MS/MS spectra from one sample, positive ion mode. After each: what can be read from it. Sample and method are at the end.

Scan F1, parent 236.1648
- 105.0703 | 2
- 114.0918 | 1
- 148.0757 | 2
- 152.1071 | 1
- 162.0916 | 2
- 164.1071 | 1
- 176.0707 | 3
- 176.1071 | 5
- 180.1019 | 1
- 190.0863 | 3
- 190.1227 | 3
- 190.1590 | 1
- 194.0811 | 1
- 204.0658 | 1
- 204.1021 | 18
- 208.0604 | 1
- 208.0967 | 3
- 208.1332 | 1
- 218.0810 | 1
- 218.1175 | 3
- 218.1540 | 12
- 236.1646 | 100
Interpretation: Ion formula C14H22NO2+; adduct and structure open. Eluted at 348 s.

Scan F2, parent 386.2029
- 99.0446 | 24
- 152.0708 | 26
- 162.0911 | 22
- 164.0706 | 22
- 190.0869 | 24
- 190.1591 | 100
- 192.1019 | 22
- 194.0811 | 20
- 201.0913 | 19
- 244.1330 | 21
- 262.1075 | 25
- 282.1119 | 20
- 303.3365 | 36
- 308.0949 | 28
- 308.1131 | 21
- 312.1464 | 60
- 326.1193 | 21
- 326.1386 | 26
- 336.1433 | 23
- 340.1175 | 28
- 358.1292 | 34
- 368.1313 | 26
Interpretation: Small ions: 152.0708 C8H10NO2+, 99.0446 C5H7O2+. Eluted at 361 s.

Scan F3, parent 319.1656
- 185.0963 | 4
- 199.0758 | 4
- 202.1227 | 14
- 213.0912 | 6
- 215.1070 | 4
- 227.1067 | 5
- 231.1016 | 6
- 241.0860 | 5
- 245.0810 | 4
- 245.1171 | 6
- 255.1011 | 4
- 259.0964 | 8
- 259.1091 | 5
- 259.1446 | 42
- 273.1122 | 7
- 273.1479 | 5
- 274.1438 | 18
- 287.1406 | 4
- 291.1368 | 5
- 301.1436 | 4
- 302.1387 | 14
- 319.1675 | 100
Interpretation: Tentative composition C17H23N2O4+. Confidence 0.79. Eluted at 403 s.
Peaks: 319.1675 precursor | 302.1387 C17H20NO4+ | 287.1406 C16H19N2O3+ | 274.1438 C16H20NO3+ | 273.1122 C16H17O4+ | 259.1446 C15H19N2O2+ | 259.1091 C14H15N2O3+ | 245.0810 C14H13O4+ | 241.0860 C15H13O3+ | 231.1016 C14H15O3+ | 227.1067 C15H15O2+ | 215.1070 C14H15O2+ | 213.0912 C14H13O2+ | 202.1227 C13H16NO+ | 199.0758 C13H11O2+ | 185.0963 C13H13O+

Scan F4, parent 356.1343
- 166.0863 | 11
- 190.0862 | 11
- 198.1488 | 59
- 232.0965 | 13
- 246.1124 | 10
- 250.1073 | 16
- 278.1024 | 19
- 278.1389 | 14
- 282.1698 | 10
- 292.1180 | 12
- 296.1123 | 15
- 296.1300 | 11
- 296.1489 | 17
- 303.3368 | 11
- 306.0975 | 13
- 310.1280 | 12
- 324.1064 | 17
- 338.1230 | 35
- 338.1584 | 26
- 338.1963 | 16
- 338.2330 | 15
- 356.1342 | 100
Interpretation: Tentative composition C16H22NO8+. Eluted at 314 s.

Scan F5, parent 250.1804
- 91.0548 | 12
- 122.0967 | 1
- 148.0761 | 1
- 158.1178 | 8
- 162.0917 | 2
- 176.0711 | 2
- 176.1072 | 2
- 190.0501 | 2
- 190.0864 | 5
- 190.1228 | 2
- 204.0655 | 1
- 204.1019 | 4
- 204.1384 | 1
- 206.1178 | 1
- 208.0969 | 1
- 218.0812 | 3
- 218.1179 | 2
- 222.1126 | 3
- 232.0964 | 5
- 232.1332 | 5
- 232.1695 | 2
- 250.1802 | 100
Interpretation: Likely formula C15H23NO2 ([M+H]+, ion C15H24NO2+). Eluted at 327 s.

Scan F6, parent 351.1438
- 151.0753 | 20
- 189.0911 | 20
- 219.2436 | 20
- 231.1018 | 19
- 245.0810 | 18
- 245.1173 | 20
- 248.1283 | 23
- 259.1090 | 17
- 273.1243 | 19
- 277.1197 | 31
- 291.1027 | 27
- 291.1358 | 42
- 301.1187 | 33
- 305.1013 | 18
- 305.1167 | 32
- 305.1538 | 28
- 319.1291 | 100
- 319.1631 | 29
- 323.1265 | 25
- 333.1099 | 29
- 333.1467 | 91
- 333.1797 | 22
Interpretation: Precursor loses C6H10O5 to 189.0911. Eluted at 355 s.

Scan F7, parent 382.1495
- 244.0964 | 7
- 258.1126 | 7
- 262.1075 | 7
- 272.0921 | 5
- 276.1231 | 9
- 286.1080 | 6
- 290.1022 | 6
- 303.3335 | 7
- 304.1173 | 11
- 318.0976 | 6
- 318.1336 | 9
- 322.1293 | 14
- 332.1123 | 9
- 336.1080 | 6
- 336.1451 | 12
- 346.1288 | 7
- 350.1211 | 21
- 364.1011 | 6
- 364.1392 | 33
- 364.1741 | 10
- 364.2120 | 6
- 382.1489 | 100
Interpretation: Precursor loses H2O to 364.1392, CH2O2 to 336.1451, C2H4O2 to 322.1293, CH2O2 + H2O to 318.1336. Eluted at 359 s.

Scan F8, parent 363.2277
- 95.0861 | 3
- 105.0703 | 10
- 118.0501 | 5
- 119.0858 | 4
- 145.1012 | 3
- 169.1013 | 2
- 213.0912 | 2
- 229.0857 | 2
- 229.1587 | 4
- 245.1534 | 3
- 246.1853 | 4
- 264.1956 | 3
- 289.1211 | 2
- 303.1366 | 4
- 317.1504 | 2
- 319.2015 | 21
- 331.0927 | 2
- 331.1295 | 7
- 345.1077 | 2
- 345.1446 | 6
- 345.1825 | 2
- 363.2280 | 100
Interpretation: Small ions: 169.1013 C13H13+, 145.1012 C11H13+, 119.0858 C9H11+, 118.0501 C4H8NO3+, 105.0703 C8H9+, 95.0861 C7H11+. Eluted at 356 s.

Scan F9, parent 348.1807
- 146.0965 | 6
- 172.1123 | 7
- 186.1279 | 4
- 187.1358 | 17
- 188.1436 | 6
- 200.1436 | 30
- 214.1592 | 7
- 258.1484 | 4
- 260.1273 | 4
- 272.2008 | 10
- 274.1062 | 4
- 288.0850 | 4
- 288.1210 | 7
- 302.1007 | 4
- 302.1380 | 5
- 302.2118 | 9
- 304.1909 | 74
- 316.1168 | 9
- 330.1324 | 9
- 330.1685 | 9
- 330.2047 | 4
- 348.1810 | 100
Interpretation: Tentative composition C19H26NO5+. Confidence 0.77. Eluted at 396 s.
Peaks: 348.1810 precursor | 304.1909 C18H26NO3+ | 214.1592 C15H20N+ | 200.1436 C14H18N+ | 188.1436 C13H18N+ | 187.1358 C13H17N+• | 186.1279 C13H16N+ | 172.1123 C12H14N+ | 146.0965 C10H12N+

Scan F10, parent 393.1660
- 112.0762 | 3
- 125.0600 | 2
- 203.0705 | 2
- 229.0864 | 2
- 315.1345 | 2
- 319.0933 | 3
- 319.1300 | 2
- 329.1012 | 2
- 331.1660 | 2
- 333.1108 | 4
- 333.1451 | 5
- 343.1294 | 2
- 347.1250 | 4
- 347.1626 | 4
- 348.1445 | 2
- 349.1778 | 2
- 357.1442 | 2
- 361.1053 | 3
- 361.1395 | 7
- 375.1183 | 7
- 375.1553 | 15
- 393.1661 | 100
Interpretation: Precursor loses CO2 to 349.1778, CH2O2 to 347.1626, C2H6O to 347.1250, C2H4O2 to 333.1451. Small ions: 125.0600 C7H9O2+, 112.0762 C6H10NO+. Eluted at 315 s.

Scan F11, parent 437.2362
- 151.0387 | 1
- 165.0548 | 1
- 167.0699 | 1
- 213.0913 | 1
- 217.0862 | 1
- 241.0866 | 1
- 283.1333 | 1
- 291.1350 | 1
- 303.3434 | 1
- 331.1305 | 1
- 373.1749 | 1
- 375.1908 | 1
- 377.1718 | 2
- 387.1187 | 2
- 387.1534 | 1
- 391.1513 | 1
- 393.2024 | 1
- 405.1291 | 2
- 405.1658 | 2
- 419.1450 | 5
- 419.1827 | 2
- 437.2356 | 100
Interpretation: Not annotated. Eluted at 339 s.

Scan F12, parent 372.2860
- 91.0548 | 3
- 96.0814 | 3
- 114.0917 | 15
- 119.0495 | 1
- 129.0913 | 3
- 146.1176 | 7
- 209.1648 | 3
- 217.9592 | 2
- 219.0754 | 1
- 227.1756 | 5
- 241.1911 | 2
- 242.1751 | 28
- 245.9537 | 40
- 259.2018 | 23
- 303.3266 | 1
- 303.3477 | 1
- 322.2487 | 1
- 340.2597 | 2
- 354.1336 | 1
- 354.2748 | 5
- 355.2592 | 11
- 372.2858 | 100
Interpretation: Likely formula C19H37N3O4 ([M+H]+, ion C19H38N3O4+). Confidence 0.95. Eluted at 363 s.
Possible structures for C19H37N3O4 [M+H]+ (probability): COC(=O)CCCCCNC(=O)CCCCCNC(=O)CCCCCN (in silico) 17% | something else 83%
Peaks: 372.2858 precursor | 355.2592 C19H35N2O4+ | 340.2597 C18H34N3O3+ | 259.2018 C13H27N2O3+ | 242.1751 C13H24NO3+ | 241.1911 C13H25N2O2+ | 227.1756 C12H23N2O2+ | 209.1648 C12H21N2O+ | 146.1176 C7H16NO2+ | 129.0913 C7H13O2+ | 114.0917 C6H12NO+ | 96.0814 C6H10N+ | 91.0548 C7H7+

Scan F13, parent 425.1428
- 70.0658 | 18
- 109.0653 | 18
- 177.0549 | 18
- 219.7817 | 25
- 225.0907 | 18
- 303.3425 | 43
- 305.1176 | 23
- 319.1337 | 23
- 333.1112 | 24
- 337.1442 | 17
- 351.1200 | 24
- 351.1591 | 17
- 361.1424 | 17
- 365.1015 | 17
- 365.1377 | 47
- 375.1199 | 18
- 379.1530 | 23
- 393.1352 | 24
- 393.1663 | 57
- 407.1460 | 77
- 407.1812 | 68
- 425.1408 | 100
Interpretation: Small ions: 109.0653 C7H9O+, 70.0658 C4H8N+. Commonly read as 70.0658 (proline immonium), though other structures fit. Eluted at 375 s.

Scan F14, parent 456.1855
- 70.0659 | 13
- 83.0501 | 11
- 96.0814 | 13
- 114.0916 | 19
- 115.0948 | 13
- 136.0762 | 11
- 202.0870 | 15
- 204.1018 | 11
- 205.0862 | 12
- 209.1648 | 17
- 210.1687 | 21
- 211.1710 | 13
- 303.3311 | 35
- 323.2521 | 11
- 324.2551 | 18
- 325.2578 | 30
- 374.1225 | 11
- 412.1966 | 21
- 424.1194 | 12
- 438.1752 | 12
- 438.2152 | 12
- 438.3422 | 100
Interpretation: Precursor loses H2O to 438.1752, CO2 to 412.1966. Small ions: 136.0762 C8H10NO+, 114.0916 C6H12NO+, 96.0814 C6H10N+, 70.0659 C4H8N+. Eluted at 367 s.

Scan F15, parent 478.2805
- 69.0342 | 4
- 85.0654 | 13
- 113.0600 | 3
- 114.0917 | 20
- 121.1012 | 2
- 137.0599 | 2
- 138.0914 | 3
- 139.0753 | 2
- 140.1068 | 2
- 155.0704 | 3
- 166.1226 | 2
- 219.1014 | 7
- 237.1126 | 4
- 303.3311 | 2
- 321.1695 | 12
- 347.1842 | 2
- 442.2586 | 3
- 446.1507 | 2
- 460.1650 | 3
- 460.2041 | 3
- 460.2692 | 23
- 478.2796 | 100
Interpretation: Small ions: 121.1012 C9H13+, 114.0917 C6H12NO+, 113.0600 C6H9O2+, 85.0654 C5H9O+, 69.0342 C4H5O+. Eluted at 372 s.

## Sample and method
Listed for the study as a whole: Synechococcus, environmental samples
Mass spectrometer: Orbitrap QExactive HF
Preparation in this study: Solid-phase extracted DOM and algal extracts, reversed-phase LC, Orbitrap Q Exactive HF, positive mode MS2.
Run details: material: marine DOM
Title: DOM Interlab-LCMS 2021 - lab15
Keywords: DOM, Interlab Study
